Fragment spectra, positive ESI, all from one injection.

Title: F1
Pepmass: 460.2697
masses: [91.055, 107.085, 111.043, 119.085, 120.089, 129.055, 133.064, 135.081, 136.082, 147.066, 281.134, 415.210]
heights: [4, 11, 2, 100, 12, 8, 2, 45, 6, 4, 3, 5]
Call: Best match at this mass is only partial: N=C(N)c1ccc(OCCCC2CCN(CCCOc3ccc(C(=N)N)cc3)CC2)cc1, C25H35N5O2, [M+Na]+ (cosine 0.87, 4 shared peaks). Low-mass fragments fit 135.081 C9H11O+, 129.055 C6H9O3+, 119.085 C9H11+, 107.085 C8H11+. Eluted at 6.3 min.

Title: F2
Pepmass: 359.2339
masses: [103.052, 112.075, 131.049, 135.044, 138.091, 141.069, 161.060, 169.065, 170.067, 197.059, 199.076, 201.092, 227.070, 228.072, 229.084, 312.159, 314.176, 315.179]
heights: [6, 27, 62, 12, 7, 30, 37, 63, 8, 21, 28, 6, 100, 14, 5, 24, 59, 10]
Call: Tentative formulas, best first: C21H31N2O3+ (61% of fragment height). Mass differences fit C2H7N to 314.176. Low-mass fragments fit 141.069 C11H9+. Eluted at 6.5 min.

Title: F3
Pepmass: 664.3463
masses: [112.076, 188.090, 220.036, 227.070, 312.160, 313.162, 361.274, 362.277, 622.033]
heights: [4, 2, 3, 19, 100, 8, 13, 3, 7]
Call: C31H55NO12P+; most likely C31H54NO12P as [M+H]+. No structure assigned. A better scan would help confirm this. Confidence 0.84. Eluted at 6.6 min.
Possible structures for C31H54NO12P [M+H]+ (probability): CCCCCC=CCC=CCC=CCC=CCCCC(=O)OC(CO)COP(=O)(O)OCCNCC1(O)OCC(O)C(O)C1O (in silico) (12%); CCCCCC=CCC=CCC=CCC=CCCCC(=O)OCC(O)COP(=O)(O)OCCNCC1(O)OCC(O)C(O)C1O (in silico) (5%); something else (83%)
Peaks: 112.076 C6H10NO+; 227.070 C14H11O3+; 312.160 C19H22NO3+; 361.274 C23H37O3+

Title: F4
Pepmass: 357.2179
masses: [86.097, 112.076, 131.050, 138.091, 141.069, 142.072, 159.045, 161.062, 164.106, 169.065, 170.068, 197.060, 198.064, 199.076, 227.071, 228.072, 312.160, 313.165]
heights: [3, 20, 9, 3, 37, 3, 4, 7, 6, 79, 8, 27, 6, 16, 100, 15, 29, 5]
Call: C21H29N2O3+; most likely C21H28N2O3 as [M+H]+. No structure assigned. Confidence 0.88. Eluted at 6.6 min.
Peaks: 112.076 C6H10NO+; 141.069 C11H9+; 164.106 C10H14NO+; 169.065 C12H9O+; 197.060 C13H9O2+; 199.076 C13H11O2+; 227.071 C14H11O3+; 312.160 C19H22NO3+

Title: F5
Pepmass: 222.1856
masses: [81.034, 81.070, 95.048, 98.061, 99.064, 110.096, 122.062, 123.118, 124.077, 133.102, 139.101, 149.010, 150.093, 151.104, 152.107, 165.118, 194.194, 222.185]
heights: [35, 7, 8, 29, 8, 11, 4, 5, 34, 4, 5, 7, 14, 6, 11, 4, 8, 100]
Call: A weak lead: FA 10:2 amide of pyrrolidine, C14H23NO, [M+H]+. The call may need more than this one scan. Confidence 0.56. Eluted at 6.6 min.
Peaks: 81.034 C5H5O+; 81.070 C6H9+; 95.048 C6H7O+; 98.061 C5H8NO+; 110.096 C7H12N+; 124.077 C7H10NO+; 133.102 C10H13+; 152.107 C9H14NO+; 222.185 C14H24NO+ (precursor)

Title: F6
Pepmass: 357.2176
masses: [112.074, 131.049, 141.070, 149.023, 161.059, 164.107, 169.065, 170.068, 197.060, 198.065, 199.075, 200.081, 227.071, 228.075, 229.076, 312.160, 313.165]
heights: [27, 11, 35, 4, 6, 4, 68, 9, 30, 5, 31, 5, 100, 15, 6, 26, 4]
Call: C21H29N2O3+; most likely C21H28N2O3 as [M+H]+. No structure assigned. Confidence 0.88. Eluted at 6.6 min.
Peaks: 131.049 C9H7O+; 141.070 C11H9+; 149.023 C8H5O3+; 161.059 C10H9O2+; 169.065 C12H9O+; 197.060 C13H9O2+; 199.075 C13H11O2+; 227.071 C14H11O3+; 312.160 C19H22NO3+

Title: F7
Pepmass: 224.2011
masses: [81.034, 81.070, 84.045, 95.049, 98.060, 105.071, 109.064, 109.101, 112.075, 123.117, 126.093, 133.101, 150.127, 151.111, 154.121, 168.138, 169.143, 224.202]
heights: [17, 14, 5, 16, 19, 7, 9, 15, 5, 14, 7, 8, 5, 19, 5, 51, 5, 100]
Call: Probably FA 10:2 amide of isobutylamine, C14H25NO, as [M+H]+. Confidence 0.77. Eluted at 6.8 min.
Peaks: 81.034 C5H5O+; 81.070 C6H9+; 84.045 C4H6NO+; 95.049 C6H7O+; 98.060 C5H8NO+; 105.071 C8H9+; 109.101 C8H13+; 112.075 C6H10NO+; 123.117 C9H15+; 150.127 C10H16N+; 151.111 C10H15O+; 168.138 C10H18NO+; 224.202 C14H26NO+ (precursor)

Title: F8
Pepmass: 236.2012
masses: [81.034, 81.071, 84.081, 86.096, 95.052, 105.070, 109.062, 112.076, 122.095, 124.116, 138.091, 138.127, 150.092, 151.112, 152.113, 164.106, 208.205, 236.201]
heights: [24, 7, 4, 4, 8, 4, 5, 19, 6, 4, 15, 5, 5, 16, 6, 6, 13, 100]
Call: Probably FA 10:2 amide of piperidine, C15H25NO, as [M+H]+. Confidence 0.75. Eluted at 7.1 min.
Peaks: 81.034 C5H5O+; 84.081 C5H10N+; 86.096 C5H12N+; 105.070 C8H9+; 112.076 C6H10NO+; 138.091 C8H12NO+; 138.127 C9H16N+; 150.092 C9H12NO+; 151.112 C10H15O+; 208.205 C14H26N+; 236.201 C15H26NO+ (precursor)

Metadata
Source given for the study: food metagenome
Mass spectrometer: maXis
Setting: food
Material: unidentified red meat fat
Method: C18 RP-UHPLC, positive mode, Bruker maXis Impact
Food type: Mouse
Extract: ethanol
Title: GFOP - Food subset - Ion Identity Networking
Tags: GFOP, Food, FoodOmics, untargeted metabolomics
